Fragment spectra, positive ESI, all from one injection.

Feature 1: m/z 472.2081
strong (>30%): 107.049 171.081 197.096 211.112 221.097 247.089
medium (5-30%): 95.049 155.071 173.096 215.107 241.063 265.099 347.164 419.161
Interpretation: Ion formula probably C23H35ClNO7+. Estimated probability 0.65. Observed at 453 s.
Assigned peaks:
- m/z 95.049 C6H7O+
- m/z 107.049 C7H7O+
- m/z 155.071 C8H11O3+
- m/z 171.081 C12H11O+
- m/z 173.096 C12H13O+
- m/z 197.096 C14H13O+
- m/z 211.112 C15H15O+
- m/z 215.107 C14H15O2+
- m/z 221.097 C16H13O+
- m/z 241.063 C12H14ClO3+
- m/z 247.089 C15H16ClO+
- m/z 265.099 C15H18ClO2+

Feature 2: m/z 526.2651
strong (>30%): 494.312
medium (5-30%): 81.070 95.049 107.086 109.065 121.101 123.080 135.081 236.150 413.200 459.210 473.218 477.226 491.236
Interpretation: Ion formula probably C26H40NO10+. Some main peaks are unassigned, so the spectrum may be mixed. Observed at 457 s.

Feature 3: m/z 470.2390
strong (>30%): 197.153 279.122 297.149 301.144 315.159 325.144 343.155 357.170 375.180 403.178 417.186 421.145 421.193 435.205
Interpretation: Ion C23H36NO9+, likely [M+NH4]+ of C23H32O9; structure open. Estimated probability 0.94. Observed at 461 s.
Assigned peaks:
- m/z 197.153 C12H21O2+
- m/z 325.144 C20H21O4+ (C3H15NO5 lost)
- m/z 343.155 C20H23O5+ (C3H13NO4 lost)
- m/z 357.170 C21H25O5+ (C2H11NO4 lost)
- m/z 375.180 C21H27O6+ (C2H9NO3 lost)

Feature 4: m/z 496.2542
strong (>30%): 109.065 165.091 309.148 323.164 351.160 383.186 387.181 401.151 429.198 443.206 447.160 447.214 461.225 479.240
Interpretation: Ion formula probably C25H38NO9+. Estimated probability 0.56. Observed at 459 s.
Assigned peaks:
- m/z 109.065 C7H9O+
- m/z 165.091 C10H13O2+
- m/z 351.160 C22H23O4+ (C3H15NO5 lost)
- m/z 383.186 C23H27O5+ (C2H11NO4 lost)
- m/z 387.181 C22H27O6+ (C3H11NO3 lost)
- m/z 443.206 C25H31O7+ (2 H2O + NH3 lost)

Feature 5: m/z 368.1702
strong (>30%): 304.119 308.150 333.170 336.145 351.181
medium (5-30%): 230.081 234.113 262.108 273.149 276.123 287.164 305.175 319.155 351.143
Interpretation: Ion C18H26NO7+, likely [M+H]+ of C18H25NO7; structure open. Estimated probability 0.86. Observed at 444 s.
Assigned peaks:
- m/z 234.113 C13H16NO3+ (C5H10O4 lost)
- m/z 262.108 C14H16NO4+ (C4H10O3 lost)
- m/z 273.149 C17H21O3+ (CH5NO4 lost)
- m/z 276.123 C15H18NO4+ (C3H8O3 lost)
- m/z 304.119 C16H18NO5+ (C2H8O2 lost)
- m/z 308.150 C16H22NO5+ (C2H4O2 lost)
- m/z 336.145 C17H22NO6+ (CH4O lost)
- m/z 351.143 C18H23O7+ (NH3 lost)

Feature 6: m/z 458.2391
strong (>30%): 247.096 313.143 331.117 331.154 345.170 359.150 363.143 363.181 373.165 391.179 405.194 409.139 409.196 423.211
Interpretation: Ion C22H36NO9+, likely [M+NH4]+ of C22H32O9; structure open. Observed at 453 s.

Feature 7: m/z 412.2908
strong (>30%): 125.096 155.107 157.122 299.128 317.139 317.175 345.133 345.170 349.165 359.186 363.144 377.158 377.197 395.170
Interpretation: Composition C19H42NO8+; not identified further. A better scan would help confirm this. Some main peaks are unassigned, so the spectrum may be mixed. Observed at 443 s.

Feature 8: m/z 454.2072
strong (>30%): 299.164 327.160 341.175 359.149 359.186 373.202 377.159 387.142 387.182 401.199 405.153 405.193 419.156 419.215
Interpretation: Ion C22H32NO9+, likely [M+NH4]+ of C22H28O9; structure open. Estimated probability 0.88. Observed at 450 s.
Assigned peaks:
- m/z 299.164 C19H23O3+ (C3H9NO6 lost)
- m/z 327.160 C20H23O4+ (C2H9NO5 lost)
- m/z 341.175 C21H25O4+ (CH7NO5 lost)
- m/z 359.149 C20H23O6+ (C2H9NO3 lost)
- m/z 359.186 C21H27O5+ (CH5NO4 lost)
- m/z 377.159 C20H25O7+ (C2H7NO2 lost)

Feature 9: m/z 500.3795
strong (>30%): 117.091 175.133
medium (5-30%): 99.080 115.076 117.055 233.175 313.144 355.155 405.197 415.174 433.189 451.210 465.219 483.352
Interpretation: [M+NH4]+ of C24H50O9; probably PPG (8), CC(O)COC(C)COC(C)COC(C)COC(C)COC(C)COC(C)COC(C)CO or a near isomer. Class: Organooxygen compounds. Estimated probability 0.81. Observed at 460 s.
Possible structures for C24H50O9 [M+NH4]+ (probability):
- PPG (8), CC(O)COC(C)COC(C)COC(C)COC(C)COC(C)COC(C)COC(C)CO: 21%
- none of these: 79%
Assigned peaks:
- m/z 99.080 C6H11O+
- m/z 115.076 C6H11O2+
- m/z 117.055 C5H9O3+
- m/z 117.091 C6H13O2+
- m/z 175.133 C9H19O3+
- m/z 233.175 C12H25O4+
- m/z 483.352 C24H51O9+ (NH3 lost)

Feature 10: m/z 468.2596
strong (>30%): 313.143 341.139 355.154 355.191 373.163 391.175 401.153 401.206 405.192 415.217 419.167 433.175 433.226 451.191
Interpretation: Composition C24H38NO8+; not identified further. Observed at 468 s.

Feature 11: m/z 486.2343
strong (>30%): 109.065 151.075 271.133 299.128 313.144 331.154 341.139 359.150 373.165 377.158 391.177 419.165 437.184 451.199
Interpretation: Composition C23H36NO10+; not identified further. Estimated probability 0.99. Observed at 457 s.
Assigned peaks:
- m/z 109.065 C7H9O+
- m/z 151.075 C9H11O2+
- m/z 341.139 C20H21O5+ (C3H15NO5 lost)
- m/z 359.150 C20H23O6+ (C3H13NO4 lost)
- m/z 373.165 C21H25O6+ (C2H11NO4 lost)

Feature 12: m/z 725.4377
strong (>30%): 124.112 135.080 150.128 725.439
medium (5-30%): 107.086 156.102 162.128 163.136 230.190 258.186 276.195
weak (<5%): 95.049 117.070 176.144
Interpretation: Ion formula probably C41H61N2O9+. This ion alone may not settle the call. Estimated probability 0.73. Observed at 458 s.
Assigned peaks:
- m/z 95.049 C6H7O+
- m/z 107.086 C8H11+
- m/z 117.070 C9H9+
- m/z 124.112 C8H14N+
- m/z 135.080 C9H11O+
- m/z 150.128 C10H16N+
- m/z 156.102 C8H14NO2+
- m/z 162.128 C11H16N+
- m/z 176.144 C12H18N+
- m/z 230.190 C16H24N+
- m/z 258.186 C17H24NO+
- m/z 276.195 C17H26NO2+
- m/z 725.439 precursor

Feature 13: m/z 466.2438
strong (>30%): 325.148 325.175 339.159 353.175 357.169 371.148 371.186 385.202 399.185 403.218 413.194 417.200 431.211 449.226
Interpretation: Composition C24H36NO8+; not identified further. A better scan would help confirm this. Observed at 458 s.

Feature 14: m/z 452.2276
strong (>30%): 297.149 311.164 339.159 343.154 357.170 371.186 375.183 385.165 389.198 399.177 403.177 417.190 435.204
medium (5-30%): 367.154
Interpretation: Ion C23H34NO8+, likely [M+NH4]+ of C23H30O8; structure open. Estimated probability 0.97. Observed at 456 s.
Assigned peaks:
- m/z 311.164 C20H23O3+ (C3H11NO5 lost)
- m/z 339.159 C21H23O4+ (C2H11NO4 lost)
- m/z 343.154 C20H23O5+ (C3H11NO3 lost)
- m/z 357.170 C21H25O5+ (C2H9NO3 lost)
- m/z 367.154 C22H23O5+ (CH11NO3 lost)
- m/z 371.186 C22H27O5+ (CH7NO3 lost)
- m/z 385.165 C22H25O6+ (CH9NO2 lost)
- m/z 403.177 C22H27O7+ (CH7NO lost)

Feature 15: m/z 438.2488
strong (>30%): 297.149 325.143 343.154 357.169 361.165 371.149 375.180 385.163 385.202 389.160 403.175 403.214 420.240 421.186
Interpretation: Composition C23H36NO7+; not identified further. Observed at 445 s.

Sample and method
Source given for the study: Ocean Environmental Samples
Instrument: Q Exactive
Method: Q Exactive
Title: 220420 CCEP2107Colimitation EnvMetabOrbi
